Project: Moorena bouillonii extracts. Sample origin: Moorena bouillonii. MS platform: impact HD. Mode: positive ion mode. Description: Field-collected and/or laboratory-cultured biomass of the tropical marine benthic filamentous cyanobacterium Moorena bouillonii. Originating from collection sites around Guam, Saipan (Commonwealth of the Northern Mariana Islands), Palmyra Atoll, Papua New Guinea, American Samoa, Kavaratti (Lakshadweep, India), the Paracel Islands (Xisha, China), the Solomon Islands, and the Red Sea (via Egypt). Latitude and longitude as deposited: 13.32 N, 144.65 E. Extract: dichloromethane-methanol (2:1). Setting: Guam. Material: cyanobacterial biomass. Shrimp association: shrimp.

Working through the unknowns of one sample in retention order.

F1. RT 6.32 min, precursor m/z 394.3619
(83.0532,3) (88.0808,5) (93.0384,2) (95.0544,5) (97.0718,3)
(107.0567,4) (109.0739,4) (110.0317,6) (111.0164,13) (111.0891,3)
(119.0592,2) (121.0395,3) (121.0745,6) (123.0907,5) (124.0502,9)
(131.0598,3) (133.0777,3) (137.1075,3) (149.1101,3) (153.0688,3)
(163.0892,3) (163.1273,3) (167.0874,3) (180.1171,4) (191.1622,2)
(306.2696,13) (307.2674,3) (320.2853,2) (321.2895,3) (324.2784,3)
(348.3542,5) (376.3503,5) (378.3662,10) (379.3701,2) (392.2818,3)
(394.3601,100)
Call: Losses from the precursor: H2O to 376.3503. By mass alone: 137.1075 C8H13N2+, 131.0598 C8H7N2+, 124.0502 C5H6N3O+. No confident formula. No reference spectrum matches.

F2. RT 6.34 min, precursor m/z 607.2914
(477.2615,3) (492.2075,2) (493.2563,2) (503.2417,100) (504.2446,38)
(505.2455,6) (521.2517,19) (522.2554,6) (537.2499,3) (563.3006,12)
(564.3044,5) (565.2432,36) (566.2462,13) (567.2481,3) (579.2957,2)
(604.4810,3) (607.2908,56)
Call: Losses from the precursor: C3H6 to 565.2432, CO2 to 563.3006. No confident formula. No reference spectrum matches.

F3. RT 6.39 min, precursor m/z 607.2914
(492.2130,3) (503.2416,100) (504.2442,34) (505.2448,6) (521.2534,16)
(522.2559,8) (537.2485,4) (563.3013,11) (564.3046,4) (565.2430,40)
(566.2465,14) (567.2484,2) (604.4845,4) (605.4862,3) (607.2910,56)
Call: Losses from the precursor: C3H6 to 565.2430, CO2 to 563.3013. No confident formula. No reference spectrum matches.

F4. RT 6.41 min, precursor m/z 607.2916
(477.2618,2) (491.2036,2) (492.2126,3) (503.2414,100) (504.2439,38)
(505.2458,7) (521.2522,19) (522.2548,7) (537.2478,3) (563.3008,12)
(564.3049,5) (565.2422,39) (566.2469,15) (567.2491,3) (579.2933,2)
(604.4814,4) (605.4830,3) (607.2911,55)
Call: Losses from the precursor: C3H6 to 565.2422, CO2 to 563.3008. No confident formula. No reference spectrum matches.

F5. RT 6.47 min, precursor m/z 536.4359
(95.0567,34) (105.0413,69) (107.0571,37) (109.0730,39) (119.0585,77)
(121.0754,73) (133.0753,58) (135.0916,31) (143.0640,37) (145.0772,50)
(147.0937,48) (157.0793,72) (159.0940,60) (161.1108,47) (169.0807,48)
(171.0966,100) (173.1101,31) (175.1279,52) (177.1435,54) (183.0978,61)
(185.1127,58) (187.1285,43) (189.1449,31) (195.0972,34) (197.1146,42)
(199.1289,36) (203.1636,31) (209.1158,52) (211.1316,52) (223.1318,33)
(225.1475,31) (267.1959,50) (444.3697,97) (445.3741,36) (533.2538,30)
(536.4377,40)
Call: By mass alone: 135.0916 C8H11N2+. No confident formula. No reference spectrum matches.

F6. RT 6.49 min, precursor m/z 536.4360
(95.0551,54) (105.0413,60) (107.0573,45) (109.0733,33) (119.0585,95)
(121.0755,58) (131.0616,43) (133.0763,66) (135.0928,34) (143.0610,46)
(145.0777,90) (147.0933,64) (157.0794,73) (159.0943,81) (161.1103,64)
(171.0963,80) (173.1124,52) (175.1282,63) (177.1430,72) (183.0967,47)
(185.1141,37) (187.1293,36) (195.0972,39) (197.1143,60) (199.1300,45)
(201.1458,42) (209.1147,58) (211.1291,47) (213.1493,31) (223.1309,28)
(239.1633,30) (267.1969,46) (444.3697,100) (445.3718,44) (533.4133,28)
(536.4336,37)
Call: By mass alone: 143.0610 C9H7N2+, 133.0763 C8H9N2+, 121.0755 C7H9N2+. No confident formula. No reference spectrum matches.

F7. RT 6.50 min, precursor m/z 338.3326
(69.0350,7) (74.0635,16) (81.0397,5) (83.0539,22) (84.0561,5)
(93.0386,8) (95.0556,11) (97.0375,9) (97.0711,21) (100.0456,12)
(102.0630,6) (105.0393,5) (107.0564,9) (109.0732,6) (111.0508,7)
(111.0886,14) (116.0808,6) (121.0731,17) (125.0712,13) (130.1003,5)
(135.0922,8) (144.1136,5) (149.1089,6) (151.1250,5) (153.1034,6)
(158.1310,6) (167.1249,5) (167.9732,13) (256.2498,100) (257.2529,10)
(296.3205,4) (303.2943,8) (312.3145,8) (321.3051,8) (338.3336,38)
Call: By mass alone: 135.0922 C8H11N2+, 125.0712 C6H9N2O+. No confident formula. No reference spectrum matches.

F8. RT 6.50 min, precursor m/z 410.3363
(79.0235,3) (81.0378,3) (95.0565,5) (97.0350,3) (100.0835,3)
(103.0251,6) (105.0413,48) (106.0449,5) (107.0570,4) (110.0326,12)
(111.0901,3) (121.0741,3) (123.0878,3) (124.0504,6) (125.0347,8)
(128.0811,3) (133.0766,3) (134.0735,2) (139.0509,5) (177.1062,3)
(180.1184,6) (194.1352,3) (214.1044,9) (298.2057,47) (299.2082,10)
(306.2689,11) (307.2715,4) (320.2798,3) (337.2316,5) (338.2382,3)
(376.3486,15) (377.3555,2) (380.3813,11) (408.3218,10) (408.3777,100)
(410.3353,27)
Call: Losses from the precursor: H2S to 376.3486. By mass alone: 125.0347 C5H5N2O2+, 124.0504 C5H6N3O+. No confident formula. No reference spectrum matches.

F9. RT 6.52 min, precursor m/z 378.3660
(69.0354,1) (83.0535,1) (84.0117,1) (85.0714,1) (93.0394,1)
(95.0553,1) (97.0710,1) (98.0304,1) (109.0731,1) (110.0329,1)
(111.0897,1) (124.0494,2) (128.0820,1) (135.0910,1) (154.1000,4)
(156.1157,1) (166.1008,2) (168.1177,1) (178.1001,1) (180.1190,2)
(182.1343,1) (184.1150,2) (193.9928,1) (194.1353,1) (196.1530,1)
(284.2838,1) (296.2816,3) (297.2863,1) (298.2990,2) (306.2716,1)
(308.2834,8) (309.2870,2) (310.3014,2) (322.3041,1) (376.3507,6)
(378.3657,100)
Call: By mass alone: 128.0820 C5H10N3O+. No confident formula. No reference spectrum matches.

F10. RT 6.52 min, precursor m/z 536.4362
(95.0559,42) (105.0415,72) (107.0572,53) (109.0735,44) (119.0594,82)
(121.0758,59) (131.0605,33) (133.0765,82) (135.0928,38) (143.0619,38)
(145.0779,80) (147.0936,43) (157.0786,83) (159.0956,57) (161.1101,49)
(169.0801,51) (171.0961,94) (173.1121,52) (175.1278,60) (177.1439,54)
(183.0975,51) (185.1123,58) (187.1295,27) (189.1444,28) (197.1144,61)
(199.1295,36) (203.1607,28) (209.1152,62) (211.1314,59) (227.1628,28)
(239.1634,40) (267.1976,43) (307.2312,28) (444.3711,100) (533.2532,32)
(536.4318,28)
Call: By mass alone: 133.0765 C8H9N2+, 131.0605 C8H7N2+, 121.0758 C7H9N2+. No confident formula. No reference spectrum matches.

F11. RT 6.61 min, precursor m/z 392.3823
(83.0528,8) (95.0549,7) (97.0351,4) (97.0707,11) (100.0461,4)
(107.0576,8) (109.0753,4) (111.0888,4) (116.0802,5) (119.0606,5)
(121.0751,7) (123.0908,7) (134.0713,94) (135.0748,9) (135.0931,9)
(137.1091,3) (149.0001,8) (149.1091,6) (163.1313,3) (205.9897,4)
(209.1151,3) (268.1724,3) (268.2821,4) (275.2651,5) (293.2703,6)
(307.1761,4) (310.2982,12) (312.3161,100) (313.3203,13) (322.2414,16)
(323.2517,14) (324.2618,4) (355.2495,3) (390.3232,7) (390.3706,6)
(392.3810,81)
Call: By mass alone: 134.0713 C7H8N3+, 119.0606 C7H7N2+. No confident formula. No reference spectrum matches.

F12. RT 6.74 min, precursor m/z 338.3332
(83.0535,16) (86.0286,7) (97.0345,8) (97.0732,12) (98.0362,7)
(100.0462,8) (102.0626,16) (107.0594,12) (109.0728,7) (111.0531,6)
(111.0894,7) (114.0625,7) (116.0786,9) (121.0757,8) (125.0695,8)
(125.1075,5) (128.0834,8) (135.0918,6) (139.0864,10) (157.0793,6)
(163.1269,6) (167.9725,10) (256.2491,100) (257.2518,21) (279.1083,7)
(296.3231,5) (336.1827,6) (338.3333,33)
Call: By mass alone: 135.0918 C8H11N2+, 125.1075 C7H13N2+, 121.0757 C7H9N2+. No confident formula. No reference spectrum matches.

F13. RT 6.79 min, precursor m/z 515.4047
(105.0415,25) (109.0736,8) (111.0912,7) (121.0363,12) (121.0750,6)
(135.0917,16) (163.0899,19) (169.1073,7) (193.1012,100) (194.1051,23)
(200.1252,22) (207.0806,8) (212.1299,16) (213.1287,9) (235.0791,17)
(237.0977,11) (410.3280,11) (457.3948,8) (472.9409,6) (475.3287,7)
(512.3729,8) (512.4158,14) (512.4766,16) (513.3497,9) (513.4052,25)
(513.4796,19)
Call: By mass alone: 135.0917 C8H11N2+, 111.0912 C6H11N2+. No confident formula. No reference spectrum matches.

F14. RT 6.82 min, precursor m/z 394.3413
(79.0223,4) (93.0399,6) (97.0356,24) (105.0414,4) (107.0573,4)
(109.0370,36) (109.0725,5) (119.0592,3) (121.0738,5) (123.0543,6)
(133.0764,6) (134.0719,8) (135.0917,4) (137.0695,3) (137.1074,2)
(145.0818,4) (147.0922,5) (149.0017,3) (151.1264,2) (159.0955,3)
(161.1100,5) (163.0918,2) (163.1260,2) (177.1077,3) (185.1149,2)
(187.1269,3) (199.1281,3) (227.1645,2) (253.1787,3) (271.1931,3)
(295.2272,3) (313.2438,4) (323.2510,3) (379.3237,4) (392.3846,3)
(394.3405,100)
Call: By mass alone: 147.0922 C9H11N2+, 137.1074 C8H13N2+, 135.0917 C8H11N2+, 133.0764 C8H9N2+. No confident formula. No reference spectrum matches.

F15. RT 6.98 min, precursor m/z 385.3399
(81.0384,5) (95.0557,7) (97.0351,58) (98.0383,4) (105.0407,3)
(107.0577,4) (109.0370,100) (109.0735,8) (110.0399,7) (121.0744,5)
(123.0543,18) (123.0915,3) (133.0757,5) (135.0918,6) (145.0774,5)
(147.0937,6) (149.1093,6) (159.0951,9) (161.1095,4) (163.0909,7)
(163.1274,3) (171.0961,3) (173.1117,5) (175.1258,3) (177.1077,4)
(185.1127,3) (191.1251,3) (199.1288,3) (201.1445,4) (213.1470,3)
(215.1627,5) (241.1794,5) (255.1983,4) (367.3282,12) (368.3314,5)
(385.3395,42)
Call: Losses from the precursor: H2O to 367.3282. By mass alone: 135.0918 C8H11N2+. No confident formula. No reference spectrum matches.
